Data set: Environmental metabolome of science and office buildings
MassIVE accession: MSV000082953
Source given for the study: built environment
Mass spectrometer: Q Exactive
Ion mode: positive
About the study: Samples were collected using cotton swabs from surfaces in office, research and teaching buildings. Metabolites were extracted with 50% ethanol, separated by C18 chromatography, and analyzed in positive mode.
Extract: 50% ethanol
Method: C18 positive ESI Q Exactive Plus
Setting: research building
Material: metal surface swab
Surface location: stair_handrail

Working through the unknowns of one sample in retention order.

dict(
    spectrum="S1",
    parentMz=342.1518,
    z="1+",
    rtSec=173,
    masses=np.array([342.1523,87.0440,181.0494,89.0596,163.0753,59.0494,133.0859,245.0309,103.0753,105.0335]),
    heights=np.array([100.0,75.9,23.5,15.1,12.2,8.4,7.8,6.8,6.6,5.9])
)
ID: Fragments with one fitting formula: 133.0859 C6H13O3+, 103.0753 C5H11O2+, 89.0596 C4H9O2+, 87.0440 C4H7O2+, 59.0494 C3H7O+. Often a marker: 89.0596 (polyethylene glycol unit); isomers are possible.

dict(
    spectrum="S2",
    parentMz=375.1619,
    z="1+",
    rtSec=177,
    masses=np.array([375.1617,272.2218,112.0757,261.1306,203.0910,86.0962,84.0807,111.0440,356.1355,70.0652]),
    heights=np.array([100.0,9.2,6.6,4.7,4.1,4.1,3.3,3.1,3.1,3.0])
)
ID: Fragments with one fitting formula: 112.0757 C6H10NO+, 111.0440 C6H7O2+, 86.0962 C5H12N+, 84.0807 C5H10N+, 70.0652 C4H8N+. Often a marker: 86.0962 (leucine or isoleucine immonium), 84.0807 (lysine or pipecolate immonium), 70.0652 (proline immonium); isomers are possible.

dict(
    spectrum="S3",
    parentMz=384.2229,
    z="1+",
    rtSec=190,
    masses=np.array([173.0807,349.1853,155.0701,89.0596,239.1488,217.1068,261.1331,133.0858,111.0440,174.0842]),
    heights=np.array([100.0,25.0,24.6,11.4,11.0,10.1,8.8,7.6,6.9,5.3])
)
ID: [M+NH4]+ of C16H30O9; best candidate, uncertain: O=C(O)CCCCC(=O)OCCOCCOCCOCCOCCO.
Peaks: 89.0596 C4H9O2+; 111.0440 C6H7O2+; 133.0858 C6H13O3+; 155.0701 C8H11O3+; 173.0807 C8H13O4+; 239.1488 C10H23O6+; 349.1853 C16H29O8+
Structure candidates for C16H30O9 [M+NH4]+, most likely first: O=C(O)CCCCC(=O)OCCOCCOCCOCCOCCO (0.52); something else (0.48)

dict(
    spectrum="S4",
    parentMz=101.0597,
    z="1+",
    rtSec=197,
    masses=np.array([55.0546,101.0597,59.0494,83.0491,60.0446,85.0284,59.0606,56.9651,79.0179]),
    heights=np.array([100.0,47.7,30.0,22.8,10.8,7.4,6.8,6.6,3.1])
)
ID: Likely 5-valerolactone, O=C1CCCCO1 or a close isomer (C5H8O2, [M+H]+). Class: Lactones.
Peaks: 55.0546 C4H7+; 59.0494 C3H7O+; 83.0491 C5H7O+; 85.0284 C4H5O2+; 101.0597 C5H9O2+ (precursor)
Structure candidates for C5H8O2 [M+H]+, most likely first: 5-valerolactone, O=C1CCCCO1 (0.25); Gamma-Valerolactone, CC1CCC(=O)O1 (0.04); something else (0.71)

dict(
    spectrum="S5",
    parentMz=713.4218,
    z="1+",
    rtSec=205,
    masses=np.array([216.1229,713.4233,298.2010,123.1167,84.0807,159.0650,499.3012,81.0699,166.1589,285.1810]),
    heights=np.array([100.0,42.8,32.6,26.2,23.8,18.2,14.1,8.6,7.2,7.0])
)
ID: Ion formula probably C36H61N2O12+.
Peaks: 81.0699 C6H9+; 84.0807 C5H10N+; 123.1167 C9H15+; 159.0650 C7H11O4+; 166.1589 C11H20N+; 216.1229 C10H18NO4+; 285.1810 C14H25N2O4+; 298.2010 C16H28NO4+; 499.3012 C25H43N2O8+; 713.4233 C36H61N2O12+ (precursor)

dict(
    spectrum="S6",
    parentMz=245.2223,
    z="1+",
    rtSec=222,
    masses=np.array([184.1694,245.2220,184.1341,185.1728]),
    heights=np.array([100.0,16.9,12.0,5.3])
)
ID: Tentative formulas, best first: C13H29N2O2+, score 0.32.

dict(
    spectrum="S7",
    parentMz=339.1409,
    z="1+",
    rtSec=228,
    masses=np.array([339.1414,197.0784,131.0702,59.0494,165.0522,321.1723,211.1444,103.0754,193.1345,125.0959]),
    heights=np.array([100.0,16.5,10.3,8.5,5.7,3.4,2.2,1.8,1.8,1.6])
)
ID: Likely formula C15H24O7 ([M+Na]+, ion C15H24NaO7+).
Peaks: 59.0494 C3H7O+; 103.0754 C5H11O2+; 125.0959 C8H13O+; 131.0702 C6H11O3+; 165.0522 C7H10NaO3+; 197.0784 C8H14NaO4+; 339.1414 C15H24NaO7+ (precursor)

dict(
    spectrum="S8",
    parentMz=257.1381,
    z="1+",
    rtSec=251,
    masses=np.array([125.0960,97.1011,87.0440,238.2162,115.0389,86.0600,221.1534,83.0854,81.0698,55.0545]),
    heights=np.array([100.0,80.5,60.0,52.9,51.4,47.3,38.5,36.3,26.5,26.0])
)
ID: Losses from the precursor: C5H8O4 to 125.0960. Fragments with one fitting formula: 125.0960 C8H13O+, 115.0389 C5H7O3+, 97.1011 C7H13+, 87.0440 C4H7O2+, 86.0600 C4H8NO+, 83.0854 C6H11+, 81.0698 C6H9+, 55.0545 C4H7+.

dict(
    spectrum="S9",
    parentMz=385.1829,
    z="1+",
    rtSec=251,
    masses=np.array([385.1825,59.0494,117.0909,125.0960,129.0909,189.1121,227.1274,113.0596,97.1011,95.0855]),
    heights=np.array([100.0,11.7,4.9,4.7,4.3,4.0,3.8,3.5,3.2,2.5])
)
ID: Fragments with one fitting formula: 129.0909 C7H13O2+, 125.0960 C8H13O+, 117.0909 C6H13O2+, 113.0596 C6H9O2+, 97.1011 C7H13+, 95.0855 C7H11+, 59.0494 C3H7O+.

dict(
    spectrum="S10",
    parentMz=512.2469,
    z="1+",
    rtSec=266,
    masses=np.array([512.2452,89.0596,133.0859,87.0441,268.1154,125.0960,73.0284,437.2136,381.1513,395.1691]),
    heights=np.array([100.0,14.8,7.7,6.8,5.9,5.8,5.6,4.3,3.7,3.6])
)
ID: Likely formula C23H39NO10 ([M+Na]+, ion C23H39NNaO10+). This ion alone may not settle the call.
Peaks: 73.0284 C3H5O2+; 87.0441 C4H7O2+; 89.0596 C4H9O2+; 125.0960 C8H13O+; 133.0859 C6H13O3+; 268.1154 C11H19NNaO5+; 381.1513 C17H26NaO8+; 395.1691 C20H27O8+; 437.2136 C21H34NaO8+; 512.2452 C23H39NNaO10+ (precursor)

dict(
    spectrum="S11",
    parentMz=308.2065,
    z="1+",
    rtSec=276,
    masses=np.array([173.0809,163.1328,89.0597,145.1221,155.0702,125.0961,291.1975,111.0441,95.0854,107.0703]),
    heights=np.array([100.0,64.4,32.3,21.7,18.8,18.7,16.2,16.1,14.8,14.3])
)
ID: Composition C14H30NO6+; not identified further.
Peaks: 89.0597 C4H9O2+; 95.0854 C7H11+; 107.0703 C4H11O3+; 111.0441 C6H7O2+; 125.0961 C8H13O+; 145.1221 C8H17O2+; 155.0702 C8H11O3+; 163.1328 C8H19O3+

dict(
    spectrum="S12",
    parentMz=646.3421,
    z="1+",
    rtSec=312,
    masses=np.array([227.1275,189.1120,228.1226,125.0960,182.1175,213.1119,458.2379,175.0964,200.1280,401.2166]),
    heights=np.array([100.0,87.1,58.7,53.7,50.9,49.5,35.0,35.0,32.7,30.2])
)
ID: Tentative formulas, best first: C31H52NO13+, score 0.86. Assuming C31H52NO13+: peaks explained: 458.2379 C22H36NO9+, 401.2166 C20H33O8+, 228.1226 C11H18NO4+, 227.1275 C12H19O4+, 213.1119 C11H17O4+, 200.1280 C10H18NO3+, 189.1120 C9H17O4+, 182.1175 C10H16NO2+, 175.0964 C8H15O4+, 125.0960 C8H13O+.

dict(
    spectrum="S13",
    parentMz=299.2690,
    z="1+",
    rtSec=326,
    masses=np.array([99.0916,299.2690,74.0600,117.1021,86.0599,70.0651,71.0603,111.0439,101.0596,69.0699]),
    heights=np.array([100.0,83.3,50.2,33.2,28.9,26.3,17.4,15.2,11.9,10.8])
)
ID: Ion formula probably C17H35N2O2+.
Peaks: 69.0699 C5H9+; 70.0651 C4H8N+; 71.0603 C3H7N2+; 74.0600 C3H8NO+; 86.0599 C4H8NO+; 99.0916 C5H11N2+; 101.0596 C5H9O2+; 111.0439 C6H7O2+; 117.1021 C5H13N2O+; 299.2690 C17H35N2O2+ (precursor)

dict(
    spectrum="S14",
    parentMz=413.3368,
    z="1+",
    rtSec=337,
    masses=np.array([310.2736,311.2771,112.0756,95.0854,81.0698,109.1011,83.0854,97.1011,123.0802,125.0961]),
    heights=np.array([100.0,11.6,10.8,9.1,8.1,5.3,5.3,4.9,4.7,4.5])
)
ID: Ion formula probably C23H45N2O4+.
Peaks: 81.0698 C6H9+; 83.0854 C6H11+; 95.0854 C7H11+; 97.1011 C7H13+; 109.1011 C8H13+; 112.0756 C6H10NO+; 123.0802 C8H11O+; 125.0961 C8H13O+; 310.2736 C19H36NO2+

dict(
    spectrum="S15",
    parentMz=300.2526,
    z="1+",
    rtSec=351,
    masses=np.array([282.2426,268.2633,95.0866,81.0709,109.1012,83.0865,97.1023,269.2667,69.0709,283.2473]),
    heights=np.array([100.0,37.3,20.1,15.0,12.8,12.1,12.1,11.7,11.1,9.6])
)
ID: Ion formula probably C17H34NO3+. This spectrum alone may not be enough to confirm it.

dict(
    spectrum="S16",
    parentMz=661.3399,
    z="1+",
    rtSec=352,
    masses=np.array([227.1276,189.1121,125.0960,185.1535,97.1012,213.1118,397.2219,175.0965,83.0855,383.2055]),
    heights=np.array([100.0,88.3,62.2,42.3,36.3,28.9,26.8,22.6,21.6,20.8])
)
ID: Tentative formulas, best first: C32H53O14+, score 0.52; C30H54NaO14+, score 0.21. Assuming C32H53O14+: fragments: 397.2219 C21H33O7+, 383.2055 C20H31O7+, 227.1276 C12H19O4+, 213.1118 C11H17O4+, 189.1121 C9H17O4+, 185.1535 C11H21O2+, 175.0965 C8H15O4+, 125.0960 C8H13O+, 97.1012 C7H13+, 83.0855 C6H11+.

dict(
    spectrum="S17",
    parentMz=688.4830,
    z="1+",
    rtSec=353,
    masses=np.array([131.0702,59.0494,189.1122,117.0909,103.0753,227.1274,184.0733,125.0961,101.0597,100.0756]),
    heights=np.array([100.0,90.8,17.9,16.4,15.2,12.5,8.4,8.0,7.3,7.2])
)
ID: Likely formula C33H66O13 ([M+NH4]+, ion C33H70NO13+). This scan alone may not settle the call.
Peaks: 59.0494 C3H7O+; 101.0597 C5H9O2+; 103.0753 C5H11O2+; 117.0909 C6H13O2+; 125.0961 C8H13O+; 131.0702 C6H11O3+; 189.1122 C9H17O4+; 227.1274 C12H19O4+
Structure candidates for C33H66O13 [M+NH4]+, most likely first: CC(O)COC(C)COC(C)COC(C)COC(C)COC(C)COC(C)COC(C)COC(C)COC(C)COC(C)C(=O)O (in silico) (0.08); CC(O)COC(C)COC(C)COC(C)COC(C)COC(C)COC(C)COC(C)COC(C)COC(C)COCCC(=O)O (0.06); something else (0.86)

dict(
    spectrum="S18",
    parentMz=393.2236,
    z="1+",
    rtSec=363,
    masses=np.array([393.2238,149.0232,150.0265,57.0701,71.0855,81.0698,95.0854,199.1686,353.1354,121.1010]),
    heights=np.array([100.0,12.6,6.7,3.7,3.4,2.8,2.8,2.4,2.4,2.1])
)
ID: Fragments with one fitting formula: 121.1010 C9H13+, 95.0854 C7H11+, 81.0698 C6H9+, 71.0855 C5H11+, 57.0701 C4H9+.

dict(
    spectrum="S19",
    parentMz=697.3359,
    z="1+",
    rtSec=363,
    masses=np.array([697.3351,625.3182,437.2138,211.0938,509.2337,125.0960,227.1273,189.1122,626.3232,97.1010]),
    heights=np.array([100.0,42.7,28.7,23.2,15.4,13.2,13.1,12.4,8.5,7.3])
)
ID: Fragments with one fitting formula: 125.0960 C8H13O+, 97.1010 C7H13+.

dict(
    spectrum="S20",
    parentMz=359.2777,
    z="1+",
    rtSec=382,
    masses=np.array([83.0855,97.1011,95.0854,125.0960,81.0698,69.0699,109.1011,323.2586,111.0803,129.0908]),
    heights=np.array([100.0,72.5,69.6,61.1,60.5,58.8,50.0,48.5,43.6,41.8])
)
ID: Likely formula C20H38O5 ([M+H]+, ion C20H39O5+).
Peaks: 69.0699 C5H9+; 81.0698 C6H9+; 83.0855 C6H11+; 95.0854 C7H11+; 97.1011 C7H13+; 109.1011 C8H13+; 111.0803 C7H11O+; 125.0960 C8H13O+; 129.0908 C7H13O2+; 323.2586 C20H35O3+

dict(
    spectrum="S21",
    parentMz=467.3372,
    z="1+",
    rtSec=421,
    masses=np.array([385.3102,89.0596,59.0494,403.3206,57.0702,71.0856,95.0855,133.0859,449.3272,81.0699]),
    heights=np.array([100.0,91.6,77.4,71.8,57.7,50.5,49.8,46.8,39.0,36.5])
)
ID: Ion formula probably C27H47O6+.
Peaks: 57.0702 C4H9+; 59.0494 C3H7O+; 71.0856 C5H11+; 81.0699 C6H9+; 95.0855 C7H11+; 385.3102 C26H41O2+; 403.3206 C26H43O3+; 449.3272 C27H45O5+

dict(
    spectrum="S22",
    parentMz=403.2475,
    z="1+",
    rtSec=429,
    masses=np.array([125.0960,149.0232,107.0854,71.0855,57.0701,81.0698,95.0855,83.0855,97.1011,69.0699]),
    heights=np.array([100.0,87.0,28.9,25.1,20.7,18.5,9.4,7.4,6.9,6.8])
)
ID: Likely formula C24H34O5 ([M+H]+, ion C24H35O5+). Class: Benzene and substituted derivatives.
Peaks: 57.0701 C4H9+; 69.0699 C5H9+; 71.0855 C5H11+; 81.0698 C6H9+; 83.0855 C6H11+; 95.0855 C7H11+; 97.1011 C7H13+; 107.0854 C8H11+; 125.0960 C8H13O+; 149.0232 C8H5O3+

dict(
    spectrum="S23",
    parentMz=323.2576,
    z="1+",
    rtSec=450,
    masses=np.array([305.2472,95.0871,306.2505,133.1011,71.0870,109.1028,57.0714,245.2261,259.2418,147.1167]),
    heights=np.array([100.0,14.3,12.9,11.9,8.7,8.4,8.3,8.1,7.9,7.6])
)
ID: Likely formula C20H34O3 ([M+H]+, ion C20H35O3+).
Peaks: 133.1011 C10H13+; 147.1167 C11H15+; 245.2261 C18H29+; 259.2418 C19H31+; 305.2472 C20H33O2+

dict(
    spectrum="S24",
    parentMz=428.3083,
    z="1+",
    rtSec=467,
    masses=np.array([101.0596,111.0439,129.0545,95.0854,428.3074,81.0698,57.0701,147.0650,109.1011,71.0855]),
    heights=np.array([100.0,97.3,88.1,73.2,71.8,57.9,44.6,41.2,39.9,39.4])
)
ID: Fragments with one fitting formula: 147.0650 C6H11O4+, 129.0545 C6H9O3+, 111.0439 C6H7O2+, 109.1011 C8H13+, 101.0596 C5H9O2+, 95.0854 C7H11+, 81.0698 C6H9+, 71.0855 C5H11+, 57.0701 C4H9+.

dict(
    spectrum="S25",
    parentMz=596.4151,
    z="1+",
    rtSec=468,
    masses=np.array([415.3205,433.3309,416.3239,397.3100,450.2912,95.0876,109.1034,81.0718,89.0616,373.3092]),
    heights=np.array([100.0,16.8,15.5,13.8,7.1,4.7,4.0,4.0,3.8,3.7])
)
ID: Likely formula C33H54O8 ([M+NH4]+, ion C33H58NO8+).
Peaks: 415.3205 C27H43O3+; 433.3309 C27H45O4+

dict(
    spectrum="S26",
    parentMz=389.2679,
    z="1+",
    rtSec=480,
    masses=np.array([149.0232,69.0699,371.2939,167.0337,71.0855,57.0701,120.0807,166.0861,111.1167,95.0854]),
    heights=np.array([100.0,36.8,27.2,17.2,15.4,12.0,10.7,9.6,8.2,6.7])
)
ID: Tentative formulas, best first: C24H37O4+, score 0.31. Fragments with one fitting formula: 120.0807 C8H10N+, 111.1167 C8H15+, 95.0854 C7H11+, 71.0855 C5H11+, 69.0699 C5H9+, 57.0701 C4H9+.

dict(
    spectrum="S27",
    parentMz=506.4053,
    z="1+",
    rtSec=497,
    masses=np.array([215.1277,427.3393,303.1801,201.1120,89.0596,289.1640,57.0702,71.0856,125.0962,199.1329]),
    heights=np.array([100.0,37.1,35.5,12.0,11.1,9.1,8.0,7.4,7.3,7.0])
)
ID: Fragments with one fitting formula: 125.0962 C8H13O+, 89.0596 C4H9O2+, 71.0856 C5H11+, 57.0702 C4H9+.

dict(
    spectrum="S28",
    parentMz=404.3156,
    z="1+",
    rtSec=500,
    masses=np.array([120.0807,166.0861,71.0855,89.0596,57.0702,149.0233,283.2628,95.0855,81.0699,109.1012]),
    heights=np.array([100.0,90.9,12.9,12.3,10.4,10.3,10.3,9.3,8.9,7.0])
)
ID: Likely Phe-C16:0, CCCCCCCCCCCCCCCC(=O)NC(Cc1ccccc1)C(=O)O or a close isomer (C25H41NO3, [M+H]+). Class: Carboxylic acids and derivatives.
Peaks: 57.0702 C4H9+; 71.0855 C5H11+; 81.0699 C6H9+; 95.0855 C7H11+; 109.1012 C8H13+; 120.0807 C8H10N+; 149.0233 C8H5O3+; 166.0861 C9H12NO2+; 283.2628 C18H35O2+
Structure candidates for C25H41NO3 [M+H]+, most likely first: Phe-C16:0, CCCCCCCCCCCCCCCC(=O)NC(Cc1ccccc1)C(=O)O (0.81); something else (0.19)

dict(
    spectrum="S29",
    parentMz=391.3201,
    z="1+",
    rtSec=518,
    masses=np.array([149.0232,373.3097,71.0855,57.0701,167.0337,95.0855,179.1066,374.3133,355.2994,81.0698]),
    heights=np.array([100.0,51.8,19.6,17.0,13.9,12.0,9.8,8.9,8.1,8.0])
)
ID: Composition C25H43O3+; not identified further.

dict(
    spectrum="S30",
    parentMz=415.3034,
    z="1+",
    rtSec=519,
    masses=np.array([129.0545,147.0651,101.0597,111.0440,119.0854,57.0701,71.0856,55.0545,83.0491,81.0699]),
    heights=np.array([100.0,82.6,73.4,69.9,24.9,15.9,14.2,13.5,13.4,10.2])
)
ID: Ion formula probably C23H43O6+.
Peaks: 55.0545 C4H7+; 57.0701 C4H9+; 71.0856 C5H11+; 81.0699 C6H9+; 83.0491 C5H7O+; 101.0597 C5H9O2+; 111.0440 C6H7O2+; 119.0854 C9H11+; 129.0545 C6H9O3+; 147.0651 C6H11O4+

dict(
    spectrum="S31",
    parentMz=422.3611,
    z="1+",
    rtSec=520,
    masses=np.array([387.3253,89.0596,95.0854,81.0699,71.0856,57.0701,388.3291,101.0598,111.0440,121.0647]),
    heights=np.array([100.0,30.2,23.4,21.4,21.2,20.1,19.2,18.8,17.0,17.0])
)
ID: Ion formula probably C26H48NO3+.
Peaks: 57.0701 C4H9+; 71.0856 C5H11+; 81.0699 C6H9+; 95.0854 C7H11+; 101.0598 C5H9O2+; 111.0440 C6H7O2+; 121.0647 C8H9O+; 387.3253 C26H43O2+

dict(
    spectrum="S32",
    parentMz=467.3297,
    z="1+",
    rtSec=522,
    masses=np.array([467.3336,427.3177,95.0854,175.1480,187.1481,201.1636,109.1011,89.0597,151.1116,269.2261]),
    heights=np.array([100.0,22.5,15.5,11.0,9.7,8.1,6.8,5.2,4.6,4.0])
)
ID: Fragments with one fitting formula: 151.1116 C10H15O+, 109.1011 C8H13+, 95.0854 C7H11+, 89.0597 C4H9O2+. Often a marker: 89.0597 (polyethylene glycol unit); isomers are possible.

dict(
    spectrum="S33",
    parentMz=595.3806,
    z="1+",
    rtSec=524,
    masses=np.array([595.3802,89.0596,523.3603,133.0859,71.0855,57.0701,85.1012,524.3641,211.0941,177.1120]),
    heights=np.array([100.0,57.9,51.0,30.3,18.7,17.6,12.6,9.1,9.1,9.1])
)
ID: Tentative formulas, best first: C31H56NaO9+, score 0.19. Fragments with one fitting formula: 133.0859 C6H13O3+, 89.0596 C4H9O2+, 85.1012 C6H13+, 71.0855 C5H11+, 57.0701 C4H9+. Often a marker: 133.0859 (polyethylene glycol unit), 89.0596 (polyethylene glycol unit); isomers are possible.

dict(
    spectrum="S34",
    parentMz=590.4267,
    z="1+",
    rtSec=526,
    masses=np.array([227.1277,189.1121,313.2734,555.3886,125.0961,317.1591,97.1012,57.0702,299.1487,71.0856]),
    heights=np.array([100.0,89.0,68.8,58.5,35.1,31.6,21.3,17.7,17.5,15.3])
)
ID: Ion formula probably C31H60NO9+. This ion alone may not settle the call.
Peaks: 57.0702 C4H9+; 71.0856 C5H11+; 97.1012 C7H13+; 125.0961 C8H13O+; 189.1121 C9H17O4+; 227.1277 C12H19O4+; 299.1487 C15H23O6+; 313.2734 C19H37O3+; 317.1591 C15H25O7+; 555.3886 C31H55O8+
